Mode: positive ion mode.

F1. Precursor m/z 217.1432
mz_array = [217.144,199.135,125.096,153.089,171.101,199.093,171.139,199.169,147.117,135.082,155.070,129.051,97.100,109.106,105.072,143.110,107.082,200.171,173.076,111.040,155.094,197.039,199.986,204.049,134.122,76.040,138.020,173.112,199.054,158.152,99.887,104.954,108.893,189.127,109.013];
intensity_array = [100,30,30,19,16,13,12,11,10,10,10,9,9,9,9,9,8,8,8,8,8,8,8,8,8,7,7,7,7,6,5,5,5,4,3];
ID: Precursor loses CH2O2 to 171.139, C2H6O to 171.101. Main product ions: 171.101 C9H15O3+, 125.096 C8H13O+. Ion formula probably C11H21O4+. RT 264 s.

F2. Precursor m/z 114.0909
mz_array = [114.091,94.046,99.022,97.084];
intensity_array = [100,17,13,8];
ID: The ion is C6H12NO+. This scan alone may not settle the call. RT 265 s.

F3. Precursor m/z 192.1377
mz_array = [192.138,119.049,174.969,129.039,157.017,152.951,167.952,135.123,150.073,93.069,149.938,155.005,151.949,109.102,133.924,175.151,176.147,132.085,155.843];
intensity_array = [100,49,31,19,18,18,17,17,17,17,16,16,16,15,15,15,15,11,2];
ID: Peaks explained: 119.049 C8H7O+, 109.102 C8H13+, 93.069 C7H9+. Ion formula probably C12H18NO+. RT 265 s.

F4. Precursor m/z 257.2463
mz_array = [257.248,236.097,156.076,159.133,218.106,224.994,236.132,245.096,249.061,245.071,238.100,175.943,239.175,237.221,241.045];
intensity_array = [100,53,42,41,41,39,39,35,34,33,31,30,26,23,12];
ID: Ion formula probably C16H33O2+. This scan alone may not settle the call. Some main peaks are unassigned, so the spectrum may be mixed. RT 267 s.

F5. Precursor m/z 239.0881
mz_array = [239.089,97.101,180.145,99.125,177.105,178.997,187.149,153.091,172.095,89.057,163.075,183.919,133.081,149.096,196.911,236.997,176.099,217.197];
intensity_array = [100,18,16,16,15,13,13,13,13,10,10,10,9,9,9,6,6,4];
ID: Ion formula probably C10H16NaO5+. This ion alone may not settle the call. RT 269 s.

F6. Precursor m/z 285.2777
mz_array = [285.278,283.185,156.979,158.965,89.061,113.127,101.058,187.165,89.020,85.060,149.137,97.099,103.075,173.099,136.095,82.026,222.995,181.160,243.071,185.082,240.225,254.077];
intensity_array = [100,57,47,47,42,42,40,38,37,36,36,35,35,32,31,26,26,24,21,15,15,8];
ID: Ion formula probably C18H37O2+. This scan alone may not settle the call. Some main peaks are unassigned, so the spectrum may be mixed. RT 269 s.

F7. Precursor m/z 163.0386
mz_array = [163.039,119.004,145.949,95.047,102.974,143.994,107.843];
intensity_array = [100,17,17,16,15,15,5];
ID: Ion formula probably C9H7O3+. This scan alone may not settle the call. RT 272 s.

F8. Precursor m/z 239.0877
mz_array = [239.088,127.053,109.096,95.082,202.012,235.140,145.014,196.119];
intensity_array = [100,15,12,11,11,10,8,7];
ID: Ion formula probably C10H16NaO5+. This ion alone may not settle the call. RT 273 s.

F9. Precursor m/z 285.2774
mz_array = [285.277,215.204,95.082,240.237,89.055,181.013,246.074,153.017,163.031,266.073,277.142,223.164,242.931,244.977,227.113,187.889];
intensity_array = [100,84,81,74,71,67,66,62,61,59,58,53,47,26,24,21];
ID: Ion formula probably C18H37O2+. This scan alone may not settle the call. Some main peaks are unassigned, so the spectrum may be mixed. RT 273 s.

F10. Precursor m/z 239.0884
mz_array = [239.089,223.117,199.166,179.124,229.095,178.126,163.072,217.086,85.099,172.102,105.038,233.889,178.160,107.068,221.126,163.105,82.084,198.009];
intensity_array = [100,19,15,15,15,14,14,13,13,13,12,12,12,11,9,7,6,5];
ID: Ion formula probably C10H16NaO5+. This ion alone may not settle the call. RT 276 s.

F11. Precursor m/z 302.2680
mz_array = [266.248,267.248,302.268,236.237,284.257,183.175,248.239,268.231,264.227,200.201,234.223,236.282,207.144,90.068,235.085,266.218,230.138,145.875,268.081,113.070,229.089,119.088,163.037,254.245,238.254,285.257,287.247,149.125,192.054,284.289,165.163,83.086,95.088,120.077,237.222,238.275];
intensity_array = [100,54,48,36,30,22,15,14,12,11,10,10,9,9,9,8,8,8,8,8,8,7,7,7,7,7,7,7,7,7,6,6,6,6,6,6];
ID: Precursor loses H2O to 284.257, 2 H2O to 266.248. Peaks explained: 266.248 C17H32NO+, 236.237 C16H30N+. Ion formula probably C17H36NO3+. RT 278 s.

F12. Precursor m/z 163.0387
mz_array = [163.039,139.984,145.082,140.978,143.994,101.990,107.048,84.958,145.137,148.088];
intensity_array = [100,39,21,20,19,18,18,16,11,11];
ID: Ion formula probably C9H7O3+. RT 279 s.

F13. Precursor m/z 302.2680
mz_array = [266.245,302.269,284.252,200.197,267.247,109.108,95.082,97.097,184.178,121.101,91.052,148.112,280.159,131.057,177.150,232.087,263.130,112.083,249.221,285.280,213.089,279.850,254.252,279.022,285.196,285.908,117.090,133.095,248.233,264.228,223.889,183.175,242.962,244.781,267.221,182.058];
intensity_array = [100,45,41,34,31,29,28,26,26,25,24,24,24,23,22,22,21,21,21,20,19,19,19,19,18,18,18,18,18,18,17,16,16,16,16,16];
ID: Precursor loses 2 H2O to 266.245. Ion formula probably C17H36NO3+. This scan alone may not settle the call. Some main peaks are unassigned, so the spectrum may be mixed. RT 281 s.

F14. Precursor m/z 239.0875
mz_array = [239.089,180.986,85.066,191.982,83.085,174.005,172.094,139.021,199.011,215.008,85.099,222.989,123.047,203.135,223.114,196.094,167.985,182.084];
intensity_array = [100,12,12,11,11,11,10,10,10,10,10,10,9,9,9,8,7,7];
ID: Ion formula probably C10H16NaO5+. This ion alone may not settle the call. RT 281 s.

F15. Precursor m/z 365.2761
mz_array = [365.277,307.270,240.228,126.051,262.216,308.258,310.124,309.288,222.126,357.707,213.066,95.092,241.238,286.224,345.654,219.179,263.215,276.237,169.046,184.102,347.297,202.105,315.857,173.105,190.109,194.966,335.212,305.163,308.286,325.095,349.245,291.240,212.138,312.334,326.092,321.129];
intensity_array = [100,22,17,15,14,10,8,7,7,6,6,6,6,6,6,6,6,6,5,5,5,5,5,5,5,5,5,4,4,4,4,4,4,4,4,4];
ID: Ion formula probably C19H38N2NaO3+. This scan alone may not settle the call. RT 286 s.

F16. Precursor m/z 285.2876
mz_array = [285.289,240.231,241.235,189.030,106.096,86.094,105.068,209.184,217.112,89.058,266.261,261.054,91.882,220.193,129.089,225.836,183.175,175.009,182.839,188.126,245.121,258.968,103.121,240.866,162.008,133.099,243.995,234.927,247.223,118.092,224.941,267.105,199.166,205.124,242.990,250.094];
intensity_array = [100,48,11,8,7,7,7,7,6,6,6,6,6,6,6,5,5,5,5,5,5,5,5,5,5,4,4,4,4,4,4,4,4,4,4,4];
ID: The ion is C17H37N2O+. This scan alone may not settle the call. RT 288 s.

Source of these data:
Species: Homo sapiens
MS platform: maXis
Time: week 0
Clinical group: healthy
Treatment: personal products before study
Method: C18 positive ESI, maXis Q-TOF
Material: skin swab, Arm
Study: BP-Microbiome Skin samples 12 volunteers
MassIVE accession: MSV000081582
